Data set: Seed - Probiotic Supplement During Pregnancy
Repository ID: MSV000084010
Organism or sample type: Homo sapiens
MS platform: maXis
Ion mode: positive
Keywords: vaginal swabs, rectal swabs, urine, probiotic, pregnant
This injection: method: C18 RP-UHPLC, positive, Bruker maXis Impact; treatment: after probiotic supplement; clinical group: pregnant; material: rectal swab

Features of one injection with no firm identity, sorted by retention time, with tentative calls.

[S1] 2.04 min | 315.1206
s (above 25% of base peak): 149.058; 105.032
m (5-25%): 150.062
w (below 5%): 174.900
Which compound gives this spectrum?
[M+H]+ of C18H18O5, probably Diethylene glycol dibenzoate, O=C(OCCOCCOC(=O)c1ccccc1)c1ccccc1. This scan alone may not settle the call. Confidence 0.82.
Possible structures for C18H18O5 [M+H]+ (probability): Diethylene glycol dibenzoate, O=C(OCCOCCOC(=O)c1ccccc1)c1ccccc1, p=82% | other, p=18%
Peak assignments: m/z 105.032 C7H5O+ benzoyl | m/z 149.058 C9H9O2+ (C9H10O3 lost)

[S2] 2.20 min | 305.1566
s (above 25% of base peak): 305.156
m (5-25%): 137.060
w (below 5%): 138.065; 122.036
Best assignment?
[M+Na]+ of C12H26O7, probably Hexaethylene glycol, OCCOCCOCCOCCOCCOCCO. Another ion of the same compound would help confirm this. Confidence 0.73.
Peak assignments: m/z 137.060 C8H9O2+ (C4H17NaO5 lost) | m/z 305.156 C12H26NaO7+ precursor

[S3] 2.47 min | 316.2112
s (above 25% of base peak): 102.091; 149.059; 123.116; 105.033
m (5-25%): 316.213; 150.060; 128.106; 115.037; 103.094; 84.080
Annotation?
C16H30NO5+; most likely C16H29NO5 as [M+H]+. No structure assigned. Likely class: Fatty Acyls. Confidence 0.89.
Possible structures for C16H29NO5 [M+H]+ (probability): COC(=O)CCC(=O)OCCN1C(C)(C)CC(O)CC1(C)C, p=21% | COC(=O)CCC(=O)OC1CC(C)(C)N(CCO)C(C)(C)C1 (in silico), p=6% | other, p=73%
Peak assignments: m/z 84.080 C5H10N+ | m/z 102.091 C5H12NO+ | m/z 105.033 C7H5O+ | m/z 123.116 C9H15+ (C7H15NO5 lost) | m/z 128.106 C7H14NO+ (C9H16O4 lost) | m/z 149.059 C9H9O2+ (C7H21NO3 lost) | m/z 316.213 C16H30NO5+ precursor

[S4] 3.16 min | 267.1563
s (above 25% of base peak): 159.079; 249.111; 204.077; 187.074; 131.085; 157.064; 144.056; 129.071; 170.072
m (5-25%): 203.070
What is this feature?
Best ion formula, uncertain: C15H23O4+. This scan alone may not settle the call. Much of the strong signal is not assigned to this ion.

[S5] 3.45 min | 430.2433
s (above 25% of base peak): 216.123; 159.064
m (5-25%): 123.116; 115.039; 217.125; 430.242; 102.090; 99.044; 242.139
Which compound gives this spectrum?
[M+H]+ of C21H35NO8, probably COC(=O)CCC(=O)OCCN1C(C)(C)CC(OC(=O)CCC(=O)OC)CC1(C)C. Likely class: Carboxylic acids and derivatives. Confidence 0.78.
Possible structures for C21H35NO8 [M+H]+ (probability): COC(=O)CCC(=O)OCCN1C(C)(C)CC(OC(=O)CCC(=O)OC)CC1(C)C, p=78% | other, p=22%
Peak assignments: m/z 99.044 C5H7O2+ | m/z 102.090 C5H12NO+ | m/z 115.039 C5H7O3+ | m/z 123.116 C9H15+ | m/z 159.064 C7H11O4+ | m/z 216.123 C10H18NO4+ | m/z 242.139 C12H20NO4+ (C9H16O4 lost) | m/z 430.242 C21H36NO8+ precursor

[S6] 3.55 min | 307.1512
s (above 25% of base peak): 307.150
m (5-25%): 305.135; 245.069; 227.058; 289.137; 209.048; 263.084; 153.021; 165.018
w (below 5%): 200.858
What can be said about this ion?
Best ion formula, uncertain: C15H24NaO5+. This scan alone may not settle the call.

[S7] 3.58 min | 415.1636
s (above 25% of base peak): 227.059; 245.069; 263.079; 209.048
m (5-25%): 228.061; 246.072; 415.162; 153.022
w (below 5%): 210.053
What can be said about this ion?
Reads as calcium adduct ion (CaC18H31O8+). This scan alone may not settle the call. Confidence 0.66.

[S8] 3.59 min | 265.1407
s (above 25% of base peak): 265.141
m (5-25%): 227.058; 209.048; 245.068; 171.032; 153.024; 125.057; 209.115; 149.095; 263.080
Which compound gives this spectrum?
Best ion formula, uncertain: C15H21O4+. This scan alone may not settle the call.

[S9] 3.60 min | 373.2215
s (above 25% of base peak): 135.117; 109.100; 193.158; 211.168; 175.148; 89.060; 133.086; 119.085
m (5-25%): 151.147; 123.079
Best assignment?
C19H33O7+; most likely C19H32O7 as [M+H]+. No structure assigned. Likely class: Fatty Acyls. This scan alone may not settle the call. Confidence 0.90.
Possible structures for C19H32O7 [M+H]+ (probability): CC1=CC(=O)CC(C)(C)C1CCC(C)OC1OC(CO)C(O)C(O)C1O, p=11% | other, p=89%
Peak assignments: m/z 89.060 C4H9O2+ | m/z 109.100 C8H13+ | m/z 119.085 C9H11+ | m/z 123.079 C8H11O+ | m/z 133.086 C6H13O3+ | m/z 135.117 C10H15+ | m/z 151.147 C11H19+ | m/z 175.148 C13H19+ (C6H14O7 lost) | m/z 193.158 C13H21O+ (C6H12O6 lost) | m/z 211.168 C13H23O2+ (C6H10O5 lost)

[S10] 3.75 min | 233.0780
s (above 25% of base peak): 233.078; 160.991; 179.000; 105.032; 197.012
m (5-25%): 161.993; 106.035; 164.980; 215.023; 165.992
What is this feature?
Composition C11H14NaO4+; not identified further. Much of the strong signal is not assigned to this ion.

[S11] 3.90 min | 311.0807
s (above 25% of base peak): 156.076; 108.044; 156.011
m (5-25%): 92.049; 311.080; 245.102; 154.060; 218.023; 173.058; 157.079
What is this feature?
[M+H]+ of C12H14N4O4S, probably Sulfadimethoxine, COc1cc(NS(=O)(=O)c2ccc(N)cc2)nc(OC)n1. Likely class: Benzene and substituted derivatives. Confidence 0.79.
Possible structures for C12H14N4O4S [M+H]+ (probability): Sulfadimethoxine, COc1cc(NS(=O)(=O)c2ccc(N)cc2)nc(OC)n1, p=79% | sulphamoprine, COc1cc(OC)nc(NS(=O)(=O)c2ccc(N)cc2)n1, p=9% | Sulfadoxine, COc1ncnc(NS(=O)(=O)c2ccc(N)cc2)c1OC, p=5% | other, p=7%
Peak assignments: m/z 92.049 C6H6N+ | m/z 108.044 C6H6NO+ | m/z 154.060 C6H8N3O2+ (C6H7NO2S lost) | m/z 156.011 C6H6NO2S+ (C6H9N3O2 lost) | m/z 156.076 C6H10N3O2+ (C6H5NO2S lost) | m/z 173.058 C6H9N2O4+ (C6H6N2S lost) | m/z 218.023 C6H8N3O4S+ (C6H7N lost) | m/z 245.102 C12H13N4O2+ (H2O2S lost) | m/z 311.080 C12H15N4O4S+ precursor

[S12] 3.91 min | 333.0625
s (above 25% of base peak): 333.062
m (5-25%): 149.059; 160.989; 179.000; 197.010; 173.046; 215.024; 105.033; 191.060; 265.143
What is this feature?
[M+Na]+ of C12H14N4O4S, probably Sulfadimethoxine, COc1cc(NS(=O)(=O)c2ccc(N)cc2)nc(OC)n1. Likely class: Benzene and substituted derivatives. Another ion of the same compound would help confirm this. Confidence 0.74.
Peak assignments: m/z 105.033 C7H5O+ | m/z 179.000 C4H4N4NaOS+ (C8H10O3 lost) | m/z 333.062 C12H14N4NaO4S+ precursor

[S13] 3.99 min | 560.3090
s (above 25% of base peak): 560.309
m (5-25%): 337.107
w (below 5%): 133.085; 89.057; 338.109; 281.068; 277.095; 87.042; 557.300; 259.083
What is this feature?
Best ion formula, uncertain: C27H46NO11+. This scan alone may not settle the call.

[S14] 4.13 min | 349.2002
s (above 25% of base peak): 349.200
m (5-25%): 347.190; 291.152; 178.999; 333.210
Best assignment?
Best ion formula, uncertain: C18H30NaO5+. Another ion of the same compound would help confirm this.

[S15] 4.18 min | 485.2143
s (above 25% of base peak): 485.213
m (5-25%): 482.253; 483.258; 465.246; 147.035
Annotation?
Best ion formula, uncertain: C25H34NaO8+. Another ion of the same compound would help confirm this.

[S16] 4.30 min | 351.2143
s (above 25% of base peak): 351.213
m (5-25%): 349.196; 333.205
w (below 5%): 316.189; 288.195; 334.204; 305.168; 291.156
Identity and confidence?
Best ion formula, uncertain: C18H32NaO5+.

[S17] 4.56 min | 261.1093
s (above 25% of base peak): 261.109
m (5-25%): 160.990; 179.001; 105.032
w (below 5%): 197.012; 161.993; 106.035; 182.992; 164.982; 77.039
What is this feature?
Reads as calcium adduct ion (CaC10H23NO2S+). Confidence 0.59.

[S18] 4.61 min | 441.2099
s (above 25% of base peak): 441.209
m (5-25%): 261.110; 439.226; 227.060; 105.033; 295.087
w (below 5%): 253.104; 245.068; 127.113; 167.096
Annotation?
C20H34NaO9+; most likely C20H34O9 as [M+Na]+. No structure assigned. This scan alone may not settle the call. Confidence 0.85.
Peak assignments: m/z 127.113 C8H15O+ | m/z 245.068 C10H13O7+ (C10H21NaO2 lost) | m/z 253.104 C11H18NaO5+ (C9H16O4 lost) | m/z 261.110 C13H18NaO4+ (C7H16O5 lost) | m/z 441.209 C20H34NaO9+ precursor

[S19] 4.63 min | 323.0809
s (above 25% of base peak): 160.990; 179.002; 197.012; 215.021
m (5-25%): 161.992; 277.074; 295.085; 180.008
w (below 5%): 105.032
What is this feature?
Reads as metal adduct ion. Confidence 0.71.

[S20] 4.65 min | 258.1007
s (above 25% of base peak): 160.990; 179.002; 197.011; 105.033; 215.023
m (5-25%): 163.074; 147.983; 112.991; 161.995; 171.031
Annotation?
Reads as metal adduct ion. Confidence 0.55.

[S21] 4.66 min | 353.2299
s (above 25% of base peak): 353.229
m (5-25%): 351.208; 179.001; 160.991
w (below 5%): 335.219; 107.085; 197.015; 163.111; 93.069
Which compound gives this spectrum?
Best ion formula, uncertain: C18H34NaO5+. This scan alone may not settle the call.

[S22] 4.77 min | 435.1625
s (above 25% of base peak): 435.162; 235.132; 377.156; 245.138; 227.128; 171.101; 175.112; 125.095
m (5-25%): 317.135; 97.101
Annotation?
Best ion formula, uncertain: C20H28NaO9+. This scan alone may not settle the call. Confidence 0.73.
Peak assignments: m/z 97.101 C7H13+ | m/z 175.112 C12H15O+ | m/z 435.162 C20H28NaO9+ precursor

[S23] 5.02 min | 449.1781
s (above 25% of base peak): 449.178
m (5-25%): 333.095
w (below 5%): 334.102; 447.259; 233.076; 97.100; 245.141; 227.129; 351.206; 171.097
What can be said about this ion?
Best ion formula, uncertain: C21H30NaO9+. This scan alone may not settle the call. Confidence 0.71.
Peak assignments: m/z 97.100 C7H13+ | m/z 227.129 C12H19O4+ | m/z 245.141 C12H21O5+ | m/z 333.095 C15H18NaO7+ (C6H12O2 lost) | m/z 449.178 C21H30NaO9+ precursor

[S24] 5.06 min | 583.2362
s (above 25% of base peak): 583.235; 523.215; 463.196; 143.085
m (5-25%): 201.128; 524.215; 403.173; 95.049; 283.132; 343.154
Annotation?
Best ion formula, uncertain: C26H40NaO13+. Confidence 0.58.
Peak assignments: m/z 95.049 C6H7O+ | m/z 343.154 C18H24NaO5+ | m/z 403.173 C20H28NaO7+ (C6H12O6 lost) | m/z 523.215 C24H36NaO11+ (C2H4O2 lost) | m/z 583.235 C26H40NaO13+ precursor

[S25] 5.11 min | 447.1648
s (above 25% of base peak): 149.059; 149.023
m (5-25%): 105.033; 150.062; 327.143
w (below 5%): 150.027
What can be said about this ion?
C23H27O9+; most likely C23H26O9 as [M+H]+. No structure assigned. Likely class: Benzene and substituted derivatives. Confidence 0.70.
Possible structures for C23H26O9 [M+H]+ (probability): O=C(OCCOCCOCCOCCOC(=O)c1ccccc1C(=O)O)c1ccccc1 (in silico), p=13% | O=C(OCCOCCOC(=O)c1ccccc1C(=O)OCCOCCO)c1ccccc1 (in silico), p=6% | other, p=81%
Peak assignments: m/z 105.033 C7H5O+ | m/z 149.023 C8H5O3+ | m/z 149.059 C9H9O2+ | m/z 327.143 C16H23O7+ (C7H4O2 lost)

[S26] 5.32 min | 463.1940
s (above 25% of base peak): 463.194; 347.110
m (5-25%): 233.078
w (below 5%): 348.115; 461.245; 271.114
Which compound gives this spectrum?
C22H32NaO9+; most likely C22H32O9 as [M+Na]+. No structure assigned. Confidence 0.89.
Peak assignments: m/z 233.078 C11H14NaO4+ | m/z 271.114 C11H20NaO6+ (C11H12O3 lost) | m/z 347.110 C16H20NaO7+ (C6H12O2 lost) | m/z 463.194 C22H32NaO9+ precursor

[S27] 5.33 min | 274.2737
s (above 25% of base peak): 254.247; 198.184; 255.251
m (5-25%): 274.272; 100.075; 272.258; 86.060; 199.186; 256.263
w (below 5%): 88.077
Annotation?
Composition C16H36NO2+; not identified further.

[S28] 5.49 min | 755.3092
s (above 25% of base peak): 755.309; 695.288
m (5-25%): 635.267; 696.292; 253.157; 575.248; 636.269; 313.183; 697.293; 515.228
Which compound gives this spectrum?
Best ion formula, uncertain: C34H52NaO17+. Confidence 0.67.
Peak assignments: m/z 575.248 C28H40NaO11+ (C6H12O6 lost) | m/z 695.288 C32H48NaO15+ (C2H4O2 lost) | m/z 755.309 C34H52NaO17+ precursor

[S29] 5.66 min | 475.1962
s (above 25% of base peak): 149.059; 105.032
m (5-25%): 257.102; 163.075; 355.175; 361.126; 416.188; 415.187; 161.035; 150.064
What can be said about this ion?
C25H31O9+; most likely C25H30O9 as [M+H]+. No structure assigned. Likely class: Benzene and substituted derivatives. Another ion of the same compound would help confirm this. Confidence 0.84.
Peak assignments: m/z 105.032 C7H5O+ | m/z 149.059 C9H9O2+ | m/z 163.075 C10H11O2+ | m/z 257.102 C12H17O6+ | m/z 355.175 C18H27O7+ (C7H4O2 lost) | m/z 361.126 C19H21O7+ (C6H10O2 lost)

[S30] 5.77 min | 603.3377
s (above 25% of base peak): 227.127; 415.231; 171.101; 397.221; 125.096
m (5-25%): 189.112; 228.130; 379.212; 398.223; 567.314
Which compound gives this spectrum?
Best ion formula, uncertain: C30H51O12+.
Peak assignments: m/z 125.096 C8H13O+ | m/z 171.101 C9H15O3+ | m/z 189.112 C9H17O4+ | m/z 227.127 C12H19O4+ | m/z 379.212 C21H31O6+ | m/z 397.221 C21H33O7+ | m/z 415.231 C21H35O8+ (C9H16O4 lost) | m/z 567.314 C30H47O10+ (2 H2O lost)

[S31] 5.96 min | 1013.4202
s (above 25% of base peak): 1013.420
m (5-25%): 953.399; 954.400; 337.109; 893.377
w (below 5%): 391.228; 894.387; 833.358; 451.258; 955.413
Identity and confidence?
Losses from the precursor: C2H4O2 to 953.399, C6H12O6 to 833.358.

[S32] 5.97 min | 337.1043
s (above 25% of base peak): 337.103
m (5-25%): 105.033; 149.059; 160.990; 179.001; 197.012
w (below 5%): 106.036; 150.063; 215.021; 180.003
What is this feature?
[M+Na]+ of C18H18O5, probably Diethylene glycol dibenzoate, O=C(OCCOCCOC(=O)c1ccccc1)c1ccccc1. Likely class: Benzene and substituted derivatives. Confidence 0.87.
Possible structures for C18H18O5 [M+Na]+ (probability): Diethylene glycol dibenzoate, O=C(OCCOCCOC(=O)c1ccccc1)c1ccccc1, p=87% | other, p=13%

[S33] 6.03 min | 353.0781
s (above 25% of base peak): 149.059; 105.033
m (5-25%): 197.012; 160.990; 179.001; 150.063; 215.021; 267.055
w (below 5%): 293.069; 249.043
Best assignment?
[M+K]+ of C18H18O5, probably Diethylene glycol dibenzoate, O=C(OCCOCCOC(=O)c1ccccc1)c1ccccc1. Likely class: Benzene and substituted derivatives. Confidence 0.87.
Possible structures for C18H18O5 [M+K]+ (probability): Diethylene glycol dibenzoate, O=C(OCCOCCOC(=O)c1ccccc1)c1ccccc1, p=87% | other, p=13%
Peak assignments: m/z 105.033 C7H5O+ benzoyl | m/z 149.059 C9H9O2+

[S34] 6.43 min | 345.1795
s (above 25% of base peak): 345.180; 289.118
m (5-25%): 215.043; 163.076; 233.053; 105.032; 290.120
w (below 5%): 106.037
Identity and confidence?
C15H31NaO5P+; most likely C15H31O5P as [M+Na]+. No structure assigned. Likely class: Organic phosphonic acids and derivatives. Confidence 0.78.
Possible structures for C15H31O5P [M+Na]+ (probability): butyl 3-dibutoxyphosphorylpropanoate, CCCCOC(=O)CCP(=O)(OCCCC)OCCCC, p=46% | butyl 2-dibutoxyphosphorylpropanoate, CCCCOC(=O)C(C)P(=O)(OCCCC)OCCCC, p=7% | other, p=47%
Peak assignments: m/z 163.076 C10H11O2+ (C5H20NaO3P lost) | m/z 215.043 C7H13NaO4P+ (C8H18O lost) | m/z 233.053 C7H15NaO5P+ (C8H16 lost) | m/z 289.118 C11H23NaO5P+ (C4H8 lost) | m/z 345.180 C15H31NaO5P+ precursor
